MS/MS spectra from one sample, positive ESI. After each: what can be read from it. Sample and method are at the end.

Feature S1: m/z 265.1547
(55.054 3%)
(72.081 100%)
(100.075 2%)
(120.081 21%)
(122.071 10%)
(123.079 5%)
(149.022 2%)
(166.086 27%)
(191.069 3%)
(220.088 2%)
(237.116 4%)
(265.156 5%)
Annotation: [M+H]+ of C14H20N2O3; probably Valylphenylalanine, CC(C)C(N)C(=O)NC(Cc1ccccc1)C(=O)O or a near isomer. Estimated probability 0.75. Eluted at 3.1 min.
Peak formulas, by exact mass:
  265.156 = C14H21N2O3+ precursor
  166.086 = C9H12NO2+ (C5H9NO lost)
  120.081 = C8H10N+
  72.081 = C4H10N+
Structure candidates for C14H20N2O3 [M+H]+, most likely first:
  0.75 Valylphenylalanine, CC(C)C(N)C(=O)NC(Cc1ccccc1)C(=O)O
  0.25 none of these

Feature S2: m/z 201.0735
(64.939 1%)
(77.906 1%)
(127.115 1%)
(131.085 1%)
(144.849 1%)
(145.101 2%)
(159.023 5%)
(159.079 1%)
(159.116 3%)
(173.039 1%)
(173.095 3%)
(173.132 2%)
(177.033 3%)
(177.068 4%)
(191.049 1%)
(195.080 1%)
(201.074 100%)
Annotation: Unassigned. Eluted at 2.0 min.

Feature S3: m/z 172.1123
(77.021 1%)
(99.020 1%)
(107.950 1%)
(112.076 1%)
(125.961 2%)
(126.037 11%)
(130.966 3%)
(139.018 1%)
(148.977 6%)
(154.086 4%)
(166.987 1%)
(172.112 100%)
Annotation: No confident match or formula. Eluted at 2.9 min.

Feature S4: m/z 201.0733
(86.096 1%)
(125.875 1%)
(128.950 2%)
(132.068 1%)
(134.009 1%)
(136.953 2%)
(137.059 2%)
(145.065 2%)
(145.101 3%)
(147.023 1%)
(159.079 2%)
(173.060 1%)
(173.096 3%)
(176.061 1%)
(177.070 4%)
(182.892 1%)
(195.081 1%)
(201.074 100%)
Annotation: No annotation. Eluted at 1.6 min.

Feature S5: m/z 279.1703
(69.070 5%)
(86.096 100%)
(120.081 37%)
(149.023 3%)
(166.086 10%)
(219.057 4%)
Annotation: [M+H]+ of C15H22N2O3; a weak lead is H-Leu-Phe-OH, CC(C)CC(N)C(=O)NC(Cc1ccccc1)C(=O)O or something close to it. Estimated probability 0.53. Eluted at 4.5 min.
Peak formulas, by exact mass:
  166.086 = C9H12NO2+
  120.081 = C8H10N+
  86.096 = C5H12N+
  69.070 = C5H9+
Structure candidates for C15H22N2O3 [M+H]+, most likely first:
  0.53 H-Leu-Phe-OH, CC(C)CC(N)C(=O)NC(Cc1ccccc1)C(=O)O
  0.06 H-Ile-Phe, CCC(C)C(N)C(=O)NC(Cc1ccccc1)C(=O)O
  0.41 none of these

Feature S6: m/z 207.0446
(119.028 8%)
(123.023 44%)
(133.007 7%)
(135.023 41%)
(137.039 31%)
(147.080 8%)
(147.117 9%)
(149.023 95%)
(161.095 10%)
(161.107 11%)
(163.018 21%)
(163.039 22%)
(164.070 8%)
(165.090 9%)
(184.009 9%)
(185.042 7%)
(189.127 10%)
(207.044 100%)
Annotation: No annotation. Eluted at 1.2 min.

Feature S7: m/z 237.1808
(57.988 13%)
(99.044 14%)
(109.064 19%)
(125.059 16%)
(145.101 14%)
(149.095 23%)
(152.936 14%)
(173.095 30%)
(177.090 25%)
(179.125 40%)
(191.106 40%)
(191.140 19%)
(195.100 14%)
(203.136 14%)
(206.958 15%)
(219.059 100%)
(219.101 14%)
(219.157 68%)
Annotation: Unknown. Eluted at 4.9 min.

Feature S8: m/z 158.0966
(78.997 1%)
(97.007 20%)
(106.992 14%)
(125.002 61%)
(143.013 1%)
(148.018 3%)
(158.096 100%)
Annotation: Ion formula probably C11H12N+. Another ion of the same compound would help confirm this. Eluted at 2.7 min.

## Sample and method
Source given for the study: environmental samples
MS platform: Q Exactive
Preparation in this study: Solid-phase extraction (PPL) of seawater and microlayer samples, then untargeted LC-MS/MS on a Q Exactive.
Sample metadata: setting: seaspray mesocosm; material: filter; extract: solid-phase extraction (PPL)
Study: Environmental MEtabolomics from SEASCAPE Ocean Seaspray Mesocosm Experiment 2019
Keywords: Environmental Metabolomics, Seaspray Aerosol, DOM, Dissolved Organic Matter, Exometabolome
